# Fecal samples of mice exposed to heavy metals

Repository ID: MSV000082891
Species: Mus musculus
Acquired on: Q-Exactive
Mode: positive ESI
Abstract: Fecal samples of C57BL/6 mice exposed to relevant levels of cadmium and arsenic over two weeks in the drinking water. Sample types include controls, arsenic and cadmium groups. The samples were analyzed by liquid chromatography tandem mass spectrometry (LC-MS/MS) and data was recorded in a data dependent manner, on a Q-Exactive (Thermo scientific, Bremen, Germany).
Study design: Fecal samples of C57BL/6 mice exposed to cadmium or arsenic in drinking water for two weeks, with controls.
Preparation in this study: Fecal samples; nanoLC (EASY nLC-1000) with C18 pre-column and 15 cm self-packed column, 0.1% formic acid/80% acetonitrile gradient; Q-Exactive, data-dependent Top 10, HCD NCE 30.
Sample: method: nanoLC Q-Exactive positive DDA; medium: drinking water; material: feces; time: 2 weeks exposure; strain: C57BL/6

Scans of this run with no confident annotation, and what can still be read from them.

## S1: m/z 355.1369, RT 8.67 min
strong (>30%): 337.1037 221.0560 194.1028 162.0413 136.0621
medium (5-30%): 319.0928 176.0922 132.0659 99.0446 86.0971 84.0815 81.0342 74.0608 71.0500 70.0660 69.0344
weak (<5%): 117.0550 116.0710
C13H19N6O6+; most likely C13H18N6O6 as [M+H]+. No structure assigned. This scan alone may not settle the call. (p = 0.72)

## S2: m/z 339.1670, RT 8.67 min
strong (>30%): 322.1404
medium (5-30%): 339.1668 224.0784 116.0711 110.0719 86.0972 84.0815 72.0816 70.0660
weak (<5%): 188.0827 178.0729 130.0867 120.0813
Precursor loses NH3 to 322.1404. Ion formula probably C15H23N4O5+. This scan alone may not settle the call. (p = 0.89)

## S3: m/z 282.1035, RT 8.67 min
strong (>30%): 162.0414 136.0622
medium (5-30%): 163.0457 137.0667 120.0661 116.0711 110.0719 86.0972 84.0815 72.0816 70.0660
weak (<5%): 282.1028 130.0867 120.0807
Tentatively 3-hydroxy-2-(7H-purin-6-ylcarbamoylamino)butanoic acid, CC(O)C(NC(=O)Nc1ncnc2nc[nH]c12)C(=O)O (C10H12N6O4, [M+H]+). What was isolated is the M+1 isotope of that ion. (p = 0.52)

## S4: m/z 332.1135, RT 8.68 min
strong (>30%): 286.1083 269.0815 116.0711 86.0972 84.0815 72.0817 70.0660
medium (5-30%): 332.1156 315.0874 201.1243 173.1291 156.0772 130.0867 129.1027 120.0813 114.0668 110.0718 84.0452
Precursor loses NH3 to 315.0874, CH2O2 to 286.1083. C17H18NO6+; most likely C17H17NO6 as [M+H]+. No structure assigned. (p = 0.77)

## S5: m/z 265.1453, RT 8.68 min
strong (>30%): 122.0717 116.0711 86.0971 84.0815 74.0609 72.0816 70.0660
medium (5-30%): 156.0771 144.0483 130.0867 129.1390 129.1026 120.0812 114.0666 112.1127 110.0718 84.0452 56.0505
Fragments with one fitting formula: 120.0812 C8H10N+, 112.1127 C7H14N+, 86.0971 C5H12N+, 84.0452 C4H6NO+, 74.0609 C3H8NO+, 72.0816 C4H10N+, 70.0660 C4H8N+, 56.0505 C3H6N+. Often a marker: 120.0812 (phenylalanine immonium), 86.0971 (leucine or isoleucine immonium), 84.0452 (glutamate or glutamine fragment); isomers are possible. Candidate ion formulas, none certain: C16H17N4+ (59% of fragment height).

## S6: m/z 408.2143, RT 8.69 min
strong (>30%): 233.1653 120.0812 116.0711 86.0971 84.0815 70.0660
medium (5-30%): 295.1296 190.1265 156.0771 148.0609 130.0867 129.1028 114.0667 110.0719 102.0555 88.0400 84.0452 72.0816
[M+H]+ of C20H29N3O6; a weak lead is Leu-Glu-Phe, CC(C)CC(N)C(=O)NC(CCC(=O)O)C(=O)NC(Cc1ccccc1)C(=O)O or something close to it. (p = 0.51)

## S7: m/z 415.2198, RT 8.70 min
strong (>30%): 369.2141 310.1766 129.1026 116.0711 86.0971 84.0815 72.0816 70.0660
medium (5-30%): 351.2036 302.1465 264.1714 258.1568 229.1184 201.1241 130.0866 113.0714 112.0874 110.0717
Precursor loses CH2O2 to 369.2141, CH2O2 + H2O to 351.2036. Fragments with one fitting formula: 116.0711 C5H10NO2+, 113.0714 C5H9N2O+, 86.0971 C5H12N+, 84.0815 C5H10N+, 72.0816 C4H10N+, 70.0660 C4H8N+. Often a marker: 86.0971 (leucine or isoleucine immonium), 84.0815 (lysine or pipecolate immonium), 70.0660 (proline immonium); isomers are possible. Candidate ion formulas, none certain: C18H31N4O7+ (92% of fragment height).

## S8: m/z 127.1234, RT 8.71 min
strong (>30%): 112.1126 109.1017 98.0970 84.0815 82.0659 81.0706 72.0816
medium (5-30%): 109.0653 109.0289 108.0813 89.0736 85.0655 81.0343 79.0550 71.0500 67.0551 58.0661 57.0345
Precursor loses C2H7N to 82.0659. C7H15N2+; most likely C7H14N2 as [M+H]+. No structure assigned. (p = 0.85)

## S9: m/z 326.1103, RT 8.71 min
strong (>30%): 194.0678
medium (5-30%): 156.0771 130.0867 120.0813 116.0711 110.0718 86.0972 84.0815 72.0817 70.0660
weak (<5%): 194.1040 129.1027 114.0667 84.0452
Precursor loses C5H8O4 to 194.0678. Fragments with one fitting formula: 156.0771 C6H10N3O2+, 120.0813 C8H10N+, 116.0711 C5H10NO2+, 86.0972 C5H12N+, 84.0815 C5H10N+, 72.0817 C4H10N+, 70.0660 C4H8N+. Often a marker: 84.0815 (lysine or pipecolate immonium), 70.0660 (proline immonium); isomers are possible. Candidate ion formulas, none certain: C12H16N5O6+ (94% of fragment height). If right, neutral C12H15N5O6, [M+H]+.

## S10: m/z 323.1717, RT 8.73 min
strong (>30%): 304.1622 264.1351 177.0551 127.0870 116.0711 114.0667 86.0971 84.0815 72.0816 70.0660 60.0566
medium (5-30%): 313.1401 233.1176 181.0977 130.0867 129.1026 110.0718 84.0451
Ion formula probably C15H23N4O4+. (p = 0.57)

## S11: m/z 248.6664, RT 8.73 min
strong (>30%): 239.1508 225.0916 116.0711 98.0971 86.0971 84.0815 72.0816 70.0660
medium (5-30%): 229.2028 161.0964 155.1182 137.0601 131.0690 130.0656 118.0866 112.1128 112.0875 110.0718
No confident match or formula.

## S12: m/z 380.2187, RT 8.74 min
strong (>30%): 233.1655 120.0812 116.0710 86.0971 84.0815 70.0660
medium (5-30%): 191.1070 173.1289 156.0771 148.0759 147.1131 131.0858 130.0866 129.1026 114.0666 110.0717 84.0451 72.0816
[M+H]+ of C19H29N3O5; a weak lead is Leu-Phe-Thr, CC(C)CC(N)C(=O)NC(Cc1ccccc1)C(=O)NC(C(=O)O)C(C)O or something close to it. (p = 0.52).
Ranked candidates for C19H29N3O5 [M+H]+: Ile-Phe-Thr, CCC(C)C(N)C(=O)NC(Cc1ccccc1)C(=O)NC(C(=O)O)C(C)O (11%); Leu-Phe-Thr, CC(C)CC(N)C(=O)NC(Cc1ccccc1)C(=O)NC(C(=O)O)C(C)O (10%); other (79%)

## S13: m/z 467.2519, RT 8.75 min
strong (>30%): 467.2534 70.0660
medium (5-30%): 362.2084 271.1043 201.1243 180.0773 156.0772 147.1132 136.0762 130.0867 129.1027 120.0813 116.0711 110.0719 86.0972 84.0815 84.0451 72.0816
Fragments with one fitting formula: 156.0772 C6H10N3O2+, 120.0813 C8H10N+, 116.0711 C5H10NO2+, 86.0972 C5H12N+, 84.0815 C5H10N+, 84.0451 C4H6NO+, 72.0816 C4H10N+, 70.0660 C4H8N+. Often a marker: 120.0813 (phenylalanine immonium), 84.0815 (lysine or pipecolate immonium), 84.0451 (glutamate or glutamine fragment); isomers are possible.

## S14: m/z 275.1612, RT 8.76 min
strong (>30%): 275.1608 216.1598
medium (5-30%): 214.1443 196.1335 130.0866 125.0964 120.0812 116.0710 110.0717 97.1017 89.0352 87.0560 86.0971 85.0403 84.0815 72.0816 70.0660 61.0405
Precursor loses C8H13NO5 to 72.0816. Ion formula probably C12H23N2O5+. (p = 0.56)

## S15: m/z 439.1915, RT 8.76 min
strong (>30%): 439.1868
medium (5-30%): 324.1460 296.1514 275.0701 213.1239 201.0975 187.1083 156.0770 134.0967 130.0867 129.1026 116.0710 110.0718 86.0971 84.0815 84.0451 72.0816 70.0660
Fragments with one fitting formula: 156.0770 C6H10N3O2+, 134.0967 C9H12N+, 116.0710 C5H10NO2+, 86.0971 C5H12N+, 84.0815 C5H10N+, 84.0451 C4H6NO+, 72.0816 C4H10N+, 70.0660 C4H8N+. Often a marker: 84.0815 (lysine or pipecolate immonium), 84.0451 (glutamate or glutamine fragment), 70.0660 (proline immonium); isomers are possible.

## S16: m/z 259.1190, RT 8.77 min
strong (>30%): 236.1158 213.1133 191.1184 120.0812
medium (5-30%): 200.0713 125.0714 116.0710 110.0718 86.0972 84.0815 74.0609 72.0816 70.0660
Precursor loses CH2O2 to 213.1133. Fragments with one fitting formula: 120.0812 C8H10N+, 86.0972 C5H12N+, 84.0815 C5H10N+, 74.0609 C3H8NO+, 72.0816 C4H10N+, 70.0660 C4H8N+. Often a marker: 120.0812 (phenylalanine immonium), 84.0815 (lysine or pipecolate immonium); isomers are possible.

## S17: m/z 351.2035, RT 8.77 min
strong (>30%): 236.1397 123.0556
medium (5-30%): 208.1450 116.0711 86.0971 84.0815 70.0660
C17H27N4O4+; most likely C17H26N4O4 as [M+H]+. No structure assigned. Likely class: Carboxylic acids and derivatives. (p = 0.78)

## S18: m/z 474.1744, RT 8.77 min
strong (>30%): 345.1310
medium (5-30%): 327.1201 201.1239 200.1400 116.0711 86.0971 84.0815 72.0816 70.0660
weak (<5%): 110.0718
Precursor loses C5H7NO3 to 345.1310. [M+H]+ of C20H23N7O7; a weak lead is Folinic acid, Nc1nc(=O)c2c([nH]1)NCC(CNc1ccc(C(=O)NC(CCC(=O)O)C(=O)O)cc1)N2C=O or something close to it. (p = 0.61).
Ranked candidates for C20H23N7O7 [M+H]+: Folinic acid, Nc1nc(=O)c2c([nH]1)NCC(CNc1ccc(C(=O)NC(CCC(=O)O)C(=O)O)cc1)N2C=O (50%); 10-Formyltetrahydrofolate, Nc1nc2c(c(=O)[nH]1)NC(CN(C=O)c1ccc(C(=O)NC(CCC(=O)O)C(=O)O)cc1)CN2 (12%); Nc1nc(O)c2c(n1)NC(CNc1ccc(C(=O)NC(CCC(=O)O)C(=O)O)cc1)CN2C=O (7%); CN1C(=O)c2nc(N)nc(=O)n2CC1CNc1ccc(C(=O)NC(CCC(=O)O)C(=O)O)cc1 (5%); Nc1nc2c(c(=O)[nH]1)NC(CNc1ccc(C(=O)NC(CCC(=O)O)C(=O)O)cc1)CN2C=O (5%); other (21%)

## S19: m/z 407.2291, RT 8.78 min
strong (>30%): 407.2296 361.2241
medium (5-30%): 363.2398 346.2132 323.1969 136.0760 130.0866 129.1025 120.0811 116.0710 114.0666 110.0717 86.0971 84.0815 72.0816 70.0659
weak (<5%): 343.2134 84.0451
Precursor loses CO2 to 363.2398, CH2O2 to 361.2241. Fragments with one fitting formula: 120.0811 C8H10N+, 116.0710 C5H10NO2+, 86.0971 C5H12N+, 84.0815 C5H10N+, 84.0451 C4H6NO+, 72.0816 C4H10N+, 70.0659 C4H8N+. Often a marker: 86.0971 (leucine or isoleucine immonium), 84.0815 (lysine or pipecolate immonium), 70.0659 (proline immonium); isomers are possible. Candidate ion formulas, none certain: C20H31N4O5+ (100% of fragment height).

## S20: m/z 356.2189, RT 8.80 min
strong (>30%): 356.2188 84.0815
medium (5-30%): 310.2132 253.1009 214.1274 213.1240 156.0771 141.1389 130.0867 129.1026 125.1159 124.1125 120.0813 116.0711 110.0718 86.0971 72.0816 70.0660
Precursor loses CH2O2 to 310.2132. Ion formula probably C17H30N3O5+. (p = 0.61)

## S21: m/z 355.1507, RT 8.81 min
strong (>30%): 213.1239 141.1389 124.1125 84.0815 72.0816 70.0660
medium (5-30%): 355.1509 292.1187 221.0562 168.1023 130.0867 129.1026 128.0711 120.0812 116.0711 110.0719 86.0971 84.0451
Ion formula probably C16H23N2O7+. Another ion of the same compound would help confirm this. (p = 0.53)

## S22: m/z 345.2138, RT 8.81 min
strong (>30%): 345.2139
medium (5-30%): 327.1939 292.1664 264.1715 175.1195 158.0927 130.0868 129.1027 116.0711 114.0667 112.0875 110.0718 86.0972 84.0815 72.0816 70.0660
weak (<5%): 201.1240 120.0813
C15H29N4O5+; most likely C15H28N4O5 as [M+H]+. No structure assigned. This scan alone may not settle the call. (p = 0.75)

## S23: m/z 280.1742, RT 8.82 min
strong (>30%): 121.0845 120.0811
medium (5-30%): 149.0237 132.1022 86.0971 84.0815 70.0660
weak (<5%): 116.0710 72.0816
Fragments with one fitting formula: 120.0811 C8H10N+, 86.0971 C5H12N+, 84.0815 C5H10N+, 70.0660 C4H8N+. Often a marker: 120.0811 (phenylalanine immonium), 86.0971 (leucine or isoleucine immonium); isomers are possible.

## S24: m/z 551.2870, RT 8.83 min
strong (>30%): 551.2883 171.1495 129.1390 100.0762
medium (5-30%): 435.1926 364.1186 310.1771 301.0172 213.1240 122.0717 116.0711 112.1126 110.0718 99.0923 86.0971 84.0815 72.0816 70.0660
Fragments with one fitting formula: 129.1390 C7H17N2+, 116.0711 C5H10NO2+, 112.1126 C7H14N+, 99.0923 C5H11N2+, 86.0971 C5H12N+, 84.0815 C5H10N+, 72.0816 C4H10N+, 70.0660 C4H8N+. Often a marker: 70.0660 (proline immonium); isomers are possible. Candidate ion formulas, none certain: C30H39N4O6+ (96% of fragment height). If right, neutral C30H38N4O6, [M+H]+.

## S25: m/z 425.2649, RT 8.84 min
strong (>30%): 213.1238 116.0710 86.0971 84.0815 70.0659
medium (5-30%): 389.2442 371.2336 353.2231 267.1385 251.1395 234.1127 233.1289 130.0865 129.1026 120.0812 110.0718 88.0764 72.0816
Precursor loses 2 H2O to 389.2442, 3 H2O to 371.2336. C22H37N2O6+; most likely C22H36N2O6 as [M+H]+. No structure assigned. (p = 0.83)
